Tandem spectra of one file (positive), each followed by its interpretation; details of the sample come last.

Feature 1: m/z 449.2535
dominant (> 70 %) | 273.1115 [C16H17O4+]; 289.1424 [C17H21O4+]
major (30–70 %) | 217.0861 [C13H13O3+]; 231.0644 [C13H11O4+]; 271.1315 [C17H19O3+]; 291.1217 [C16H19O5+]; 343.1880 [C21H27O4+]; 361.1998 [C21H29O5+]
minor (10–30 %) | 275.1242 [C16H19O4+]; 280.1212
Call: Ion formula probably C25H37O7+. RT 6.6 min.

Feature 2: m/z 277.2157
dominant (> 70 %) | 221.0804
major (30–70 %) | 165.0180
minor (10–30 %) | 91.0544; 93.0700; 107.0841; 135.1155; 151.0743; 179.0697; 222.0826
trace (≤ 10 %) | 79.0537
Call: Ion formula probably C18H29O2+. Much of the strong signal is not assigned to this ion. RT 6.7 min.

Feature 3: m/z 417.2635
dominant (> 70 %) | 235.0601 [C12H11O5+]; 257.1161 [C16H17O3+]; 275.1268 [C16H19O4+]
major (30–70 %) | 151.0392 [C8H7O3+]; 193.0479 [C10H9O4+]; 207.1006 [C12H15O3+]; 217.0848 [C13H13O3+]; 233.0803 [C13H13O4+]; 291.1229 [C16H19O5+]
minor (10–30 %) | 177.0176 [C9H5O4+]
Call: Ion C25H37O5+, likely [M+H]+ of C25H36O5; structure open. RT 7.7 min.
Structure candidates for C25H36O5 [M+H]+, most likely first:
  Colupox a, CC(C)=CCC1(CC=C(C)C)C(=O)C(C(=O)C(C)C)=C2OC(C(C)(C)O)CC2=C1O, p=0.22
  Garcinielliptone HD, CC(C)=CCC1(CC=C(C)C)C(=O)C2=C(OC(C(C)(C)O)C2)C(=C(O)C(C)C)C1=O, p=0.18
  CC(C)=CCC1(CC=C(C)C)C(=O)C2=C(OC(C(C)(C)O)C2)C(C(=O)C(C)C)=C1O, p=0.10
  something else, p=0.50

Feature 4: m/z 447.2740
dominant (> 70 %) | 293.1385 [C16H21O5+]
major (30–70 %) | 221.0796 [C12H13O4+]; 239.0909 [C12H15O5+]; 311.1472 [C16H23O6+]
minor (10–30 %) | 261.1129 [C15H17O4+]; 275.1262 [C16H19O4+]; 287.1298; 289.1408 [C17H21O4+]; 327.1939 [C21H27O3+]; 411.2546 [C26H35O4+]
Call: Ion C26H39O6+, likely [M+H]+ of C26H38O6; structure open. RT 6.9 min.

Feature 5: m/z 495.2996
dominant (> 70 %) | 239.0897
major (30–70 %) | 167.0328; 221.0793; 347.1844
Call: Ion formula probably C33H39N2O2+. This scan alone may not settle the call. RT 9.8 min.

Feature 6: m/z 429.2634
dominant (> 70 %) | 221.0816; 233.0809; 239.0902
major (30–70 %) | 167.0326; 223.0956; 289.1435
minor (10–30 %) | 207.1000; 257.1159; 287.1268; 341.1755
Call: Formula candidates: C26H37O5+, score 0.73. Assuming C26H37O5+: fragments: 341.1755 C21H25O4+, 289.1435 C17H21O4+, 287.1268 C17H19O4+, 257.1159 C16H17O3+, 239.0902 C12H15O5+, 233.0809 C13H13O4+, 223.0956 C12H15O4+, 221.0816 C12H13O4+, 207.1000 C12H15O3+, 167.0326 C8H7O4+. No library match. RT 7.5 min.

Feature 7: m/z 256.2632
dominant (> 70 %) | 256.2633 [C16H34NO+ (precursor)]
minor (10–30 %) | 84.0808 [C5H10N+]; 238.2522 [C16H32N+]
trace (≤ 10 %) | 69.0713; 70.0606; 83.0855 [C6H11+]
Call: Tentatively the lipid SPB 16:1;O (C16H33NO, [M+H]+). RT 9.2 min.

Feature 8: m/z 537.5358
dominant (> 70 %) | 282.2787 [C18H36NO+]
minor (10–30 %) | 281.2946 [C18H37N2+]; 283.2809; 299.3045 [C18H39N2O+]
trace (≤ 10 %) | 300.3077; 537.5319 [C34H69N2O2+ (precursor)]
Call: Tentatively N-[2-(hexadecanoylamino)ethyl]hexadecanamide, CCCCCCCCCCCCCCCC(=O)NCCNC(=O)CCCCCCCCCCCCCCC or a related isomer (C34H68N2O2, [M+H]+). Class: Fatty Acyls. RT 12.0 min.
Structure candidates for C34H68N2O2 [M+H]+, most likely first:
  N-[2-(hexadecanoylamino)ethyl]hexadecanamide, CCCCCCCCCCCCCCCC(=O)NCCNC(=O)CCCCCCCCCCCCCCC, p=0.68
  something else, p=0.32

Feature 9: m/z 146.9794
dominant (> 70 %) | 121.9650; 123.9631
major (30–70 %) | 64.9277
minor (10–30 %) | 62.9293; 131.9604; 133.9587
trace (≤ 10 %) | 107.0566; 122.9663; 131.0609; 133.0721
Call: Reads as inorganic or metal-containing ion. RT 13.1 min.

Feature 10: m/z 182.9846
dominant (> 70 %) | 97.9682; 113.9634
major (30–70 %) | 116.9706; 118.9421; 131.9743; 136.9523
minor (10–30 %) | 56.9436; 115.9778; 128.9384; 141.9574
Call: Reads as inorganic or metal-containing ion. RT 13.3 min.

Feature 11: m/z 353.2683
dominant (> 70 %) | 261.2203 [C18H29O+]
major (30–70 %) | 95.0856 [C7H11+]; 121.1013 [C9H13+]; 135.1158 [C10H15+]; 149.1315 [C11H17+]; 179.0327
minor (10–30 %) | 107.0849 [C8H11+]; 145.1002 [C11H13+]; 147.1171 [C11H15+]; 163.1471 [C12H19+]
Call: Tentatively the lipid MG 18:3 (C21H36O4, [M+H]+). RT 6.4 min.

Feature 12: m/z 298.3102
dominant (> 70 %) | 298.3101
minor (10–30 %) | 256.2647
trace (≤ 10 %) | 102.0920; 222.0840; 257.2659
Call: Composition C19H40NO+; not identified further. This scan alone may not settle the call. RT 9.3 min.

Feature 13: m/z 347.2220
dominant (> 70 %) | 235.0960 [C13H15O4+]
major (30–70 %) | 217.0855 [C13H13O3+]; 291.1588 [C17H23O4+]
minor (10–30 %) | 175.0387 [C10H7O3+]; 236.0991
trace (≤ 10 %) | 175.0747 [C11H11O2+]; 193.0487 [C10H9O4+]; 218.0889; 273.1469; 292.1623
Call: Tentatively Deoxyhumulone, CC(C)=CCc1c(O)c(CC=C(C)C)c(O)c(C(=O)CC(C)C)c1O or a related isomer (C21H30O4, [M+H]+). RT 8.9 min.
Structure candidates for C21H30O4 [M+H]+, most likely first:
  Deoxyhumulone, CC(C)=CCc1c(O)c(CC=C(C)C)c(O)c(C(=O)CC(C)C)c1O, p=0.30
  deoxyadlupulone, CCC(C)C(=O)c1c(O)c(CC=C(C)C)c(O)c(CC=C(C)C)c1O, p=0.13
  something else, p=0.57

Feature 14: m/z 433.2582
dominant (> 70 %) | 219.0639 [C12H11O4+]; 289.1071 [C16H17O5+]
major (30–70 %) | 221.0805 [C12H13O4+]; 233.0793 [C13H13O4+]; 273.1118 [C16H17O4+]; 291.1225 [C16H19O5+]
minor (10–30 %) | 247.0606 [C13H11O5+]; 290.1111; 309.1318 [C16H21O6+]; 347.1844 [C20H27O5+]
Call: Ion formula probably C25H37O6+. RT 6.9 min.

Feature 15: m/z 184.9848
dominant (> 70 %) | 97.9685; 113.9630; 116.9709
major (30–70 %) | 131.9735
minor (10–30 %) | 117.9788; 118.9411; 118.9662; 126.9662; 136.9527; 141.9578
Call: Reads as inorganic or metal-containing ion. RT 13.3 min.

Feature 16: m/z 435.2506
dominant (> 70 %) | 221.0799 [C12H13O4+]; 273.1130; 337.2747 [C21H37O3+]
major (30–70 %) | 98.9834 [H4O4P+]; 155.0101 [C3H8O5P+]; 217.0875; 231.0633
minor (10–30 %) | 263.2377 [C18H31O+]; 291.1241; 338.2776
Call: Probably LPA 18:2, C21H39O7P, as [M+H]+. RT 7.2 min.

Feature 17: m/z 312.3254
dominant (> 70 %) | 312.3266 [C20H42NO+ (precursor)]
minor (10–30 %) | 88.0759 [C4H10NO+]
trace (≤ 10 %) | 310.3121
Call: Ion C20H42NO+, likely [M+H]+ of C20H41NO; structure open. RT 9.4 min.
Structure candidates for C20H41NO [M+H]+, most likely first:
  4-hexadecylmorpholine, CCCCCCCCCCCCCCCCN1CCOCC1, p=0.20
  something else, p=0.80

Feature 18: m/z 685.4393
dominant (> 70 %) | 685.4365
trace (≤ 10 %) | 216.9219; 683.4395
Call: Composition C42H63NaO4P+; not identified further. This ion alone may not settle the call. RT 11.8 min.

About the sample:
Source given for the study: food metagenome
Instrument: maXis
Extract: ethanol-water (19:1)
Material: Grain_mixtures_zoo_foods_other_plant
Method: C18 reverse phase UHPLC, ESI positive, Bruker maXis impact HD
Food category: food_source_plant
Setting: solid material, frozen
Dataset: GFOP - Food - Beverage - Data set 1
Accession: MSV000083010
